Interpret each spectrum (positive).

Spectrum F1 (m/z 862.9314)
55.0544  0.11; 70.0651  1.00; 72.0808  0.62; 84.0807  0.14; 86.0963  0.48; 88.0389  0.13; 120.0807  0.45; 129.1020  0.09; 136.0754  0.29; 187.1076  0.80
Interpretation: By mass alone: 136.0754 C8H10NO+, 129.1020 C6H13N2O+, 120.0807 C8H10N+, 88.0389 C3H6NO2+, 86.0963 C5H12N+, 84.0807 C5H10N+, 72.0808 C4H10N+, 70.0651 C4H8N+, 55.0544 C4H7+. Commonly read as 136.0754 (tyrosine immonium), 120.0807 (phenylalanine immonium), 86.0963 (leucine or isoleucine immonium), though other structures fit. Formula: undetermined. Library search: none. tR 274 s.

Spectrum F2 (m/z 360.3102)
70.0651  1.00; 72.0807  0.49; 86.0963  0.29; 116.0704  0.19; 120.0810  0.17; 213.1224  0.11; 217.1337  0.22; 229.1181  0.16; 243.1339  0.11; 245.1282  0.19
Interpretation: By mass alone: 120.0810 C8H10N+, 116.0704 C5H10NO2+, 86.0963 C5H12N+, 72.0807 C4H10N+, 70.0651 C4H8N+. Commonly read as 120.0810 (phenylalanine immonium), 86.0963 (leucine or isoleucine immonium), 70.0651 (proline immonium), though other structures fit. Ranked ion formulas (unconfirmed): C20H42NO4+ 0.56. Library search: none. tR 228 s.

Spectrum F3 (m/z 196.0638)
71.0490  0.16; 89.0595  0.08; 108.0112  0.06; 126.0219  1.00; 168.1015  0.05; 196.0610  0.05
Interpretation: Likely formula C6H13NO4S ([M+H]+, ion C6H14NO4S+). This scan alone may not settle the call. tR 71 s.
Structure candidates for C6H13NO4S [M+H]+, most likely first: 2-(butanoylamino)ethanesulfonic acid, CCCC(=O)NCCS(=O)(=O)O (in silico), p=0.17; none of these, p=0.83
Peak assignments: 126.0219 = C2H8NO3S+; 108.0112 = C2H6NO2S+; 89.0595 = C4H9O2+; 71.0490 = C4H7O+

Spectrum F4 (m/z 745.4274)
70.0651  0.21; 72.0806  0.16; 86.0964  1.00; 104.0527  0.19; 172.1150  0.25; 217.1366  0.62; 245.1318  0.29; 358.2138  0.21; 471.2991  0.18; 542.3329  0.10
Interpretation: By mass alone: 86.0964 C5H12N+, 72.0806 C4H10N+, 70.0651 C4H8N+. Commonly read as 86.0964 (leucine or isoleucine immonium), 70.0651 (proline immonium), though other structures fit. Ranked ion formulas (unconfirmed): C41H65N2O6S2+ 0.16. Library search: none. tR 254 s.

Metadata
Sample origin: Mus musculus
Mass spectrometer: Q Exactive
Extract: 70% methanol
Genotype: heterozygous Baat knockout
Material: feces
Study: BAAT knockout mouse metabolome
